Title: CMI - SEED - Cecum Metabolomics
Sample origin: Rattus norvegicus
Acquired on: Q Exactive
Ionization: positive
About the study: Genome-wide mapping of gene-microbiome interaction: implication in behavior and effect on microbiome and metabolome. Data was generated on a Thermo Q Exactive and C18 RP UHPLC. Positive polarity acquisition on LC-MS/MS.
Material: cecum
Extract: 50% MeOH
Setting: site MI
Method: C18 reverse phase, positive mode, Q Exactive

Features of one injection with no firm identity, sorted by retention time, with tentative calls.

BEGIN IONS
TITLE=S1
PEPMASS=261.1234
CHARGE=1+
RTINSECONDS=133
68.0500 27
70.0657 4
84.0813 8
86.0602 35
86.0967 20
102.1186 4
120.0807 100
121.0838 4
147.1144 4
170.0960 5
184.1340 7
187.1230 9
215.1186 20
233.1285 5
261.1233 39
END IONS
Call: Likely cyclo(-L-Phe-D-6-Hyp), O=C1C(Cc2ccccc2)N=C(O)C2(O)CCCN12 or a close isomer (C14H16N2O3, [M+H]+). Likely class: Carboxylic acids and derivatives. (p = 0.71).
Peak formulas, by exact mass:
  68.0500: C4H6N+
  70.0657: C4H8N+
  84.0813: C5H10N+
  86.0602: C4H8NO+
  86.0967: C5H12N+
  120.0807: C8H10N+
  170.0960: C12H12N+ (C2H5NO3 lost)
  187.1230: C12H15N2+ (C2H2O3 lost)
  215.1186: C13H15N2O+ (CH2O2 lost)
  233.1285: C13H17N2O2+ (CO lost)
  261.1233: precursor
Chance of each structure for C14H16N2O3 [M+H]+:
  cyclo(Phe-4-Hyp), O=C1C(Cc2ccccc2)N=C(O)C2CC(O)CN12 (0.30)
  cyclo(-L-Phe-D-6-Hyp), O=C1C(Cc2ccccc2)N=C(O)C2(O)CCCN12 (0.22)
  O=C1NC(Cc2ccccc2)C(=O)N2CCC(O)C12 (0.08)
  3S-hydroxylcyclo(S-Pro-S-Phe), O=C1NC(Cc2ccccc2)C(=O)N2C(O)CCC12 (0.06)
  other (0.34)

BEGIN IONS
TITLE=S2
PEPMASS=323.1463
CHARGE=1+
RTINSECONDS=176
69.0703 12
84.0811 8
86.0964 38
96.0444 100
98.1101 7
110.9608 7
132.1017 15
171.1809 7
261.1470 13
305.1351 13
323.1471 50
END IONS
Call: Mass differences fit H2O to 305.1351. Low-mass fragments fit 132.1017 C6H14NO2+, 96.0444 C5H6NO+, 86.0964 C5H12N+, 84.0811 C5H10N+, 69.0703 C5H9+.

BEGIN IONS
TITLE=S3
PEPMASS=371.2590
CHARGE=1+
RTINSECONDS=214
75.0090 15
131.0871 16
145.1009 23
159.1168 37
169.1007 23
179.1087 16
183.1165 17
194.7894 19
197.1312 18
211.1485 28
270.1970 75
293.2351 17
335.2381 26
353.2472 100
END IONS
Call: Ion formula C24H35O3+; adduct and structure open. Likely class: Steroids and steroid derivatives. A better scan would help confirm this. (p = 0.93).
Peak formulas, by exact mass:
  145.1009: C11H13+
  159.1168: C12H15+
  169.1007: C13H13+
  183.1165: C14H15+
  211.1485: C16H19+
  270.1970: C19H26O+•
  335.2381: C24H31O+ (2 H2O lost)
  353.2472: C24H33O2+ (H2O lost)

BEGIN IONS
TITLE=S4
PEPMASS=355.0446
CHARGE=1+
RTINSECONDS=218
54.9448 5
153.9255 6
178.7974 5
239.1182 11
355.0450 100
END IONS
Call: Likely inorganic or metal-containing ion. (p = 0.65)

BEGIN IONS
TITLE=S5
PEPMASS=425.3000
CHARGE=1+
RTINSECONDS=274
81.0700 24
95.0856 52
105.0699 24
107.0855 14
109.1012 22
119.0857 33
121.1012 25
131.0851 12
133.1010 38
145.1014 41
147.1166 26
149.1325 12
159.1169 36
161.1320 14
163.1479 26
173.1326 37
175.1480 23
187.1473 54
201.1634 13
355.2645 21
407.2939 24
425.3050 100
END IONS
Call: Tentative formulas, best first: C23H41N2O5+ (91% of fragment height). Low-mass fragments fit 173.1326 C13H17+, 163.1479 C12H19+, 161.1320 C12H17+, 159.1169 C12H15+, 149.1325 C11H17+, 147.1166 C11H15+, 145.1014 C11H13+, 133.1010 C10H13+, 131.0851 C10H11+, 121.1012 C9H13+, 119.0857 C9H11+, 109.1012 C8H13+, 107.0855 C8H11+, 105.0699 C8H9+, 95.0856 C7H11+, 81.0700 C6H9+.

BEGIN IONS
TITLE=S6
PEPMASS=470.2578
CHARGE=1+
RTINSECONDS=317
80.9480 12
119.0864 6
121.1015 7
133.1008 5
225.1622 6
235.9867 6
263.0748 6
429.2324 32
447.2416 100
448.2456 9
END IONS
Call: Low-mass fragments fit 133.1008 C10H13+, 121.1015 C9H13+.

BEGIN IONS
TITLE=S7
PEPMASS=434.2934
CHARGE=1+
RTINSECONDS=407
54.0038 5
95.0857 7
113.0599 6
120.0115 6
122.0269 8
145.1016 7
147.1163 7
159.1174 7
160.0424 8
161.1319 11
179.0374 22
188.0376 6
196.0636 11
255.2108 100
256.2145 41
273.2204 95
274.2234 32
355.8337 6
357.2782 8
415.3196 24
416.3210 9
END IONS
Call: Likely formula C22H43NO5S ([M+H]+, ion C22H44NO5S+). Likely class: Carboxylic acids and derivatives. A better scan would help confirm this. (p = 0.88).
Peak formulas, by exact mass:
  95.0857: C7H11+
  113.0599: C6H9O2+
  120.0115: C3H6NO2S+
  122.0269: C3H8NO2S+
  145.1016: C11H13+
  147.1163: C11H15+
  159.1174: C12H15+
  160.0424: C6H10NO2S+
  161.1319: C12H17+
  179.0374: C6H11O4S+
  188.0376: C7H10NO3S+
  196.0636: C6H14NO4S+
  255.2108: C19H27+
  273.2204: C19H29O+
Chance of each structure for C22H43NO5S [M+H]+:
  CCCCCCCCCCCCCCCC(=O)NC(CSCC(O)CO)C(=O)O (0.41)
  CCCCCCCCCCCCCCCC(=O)NC(CSC(CO)CO)C(=O)O (0.07)
  other (0.52)
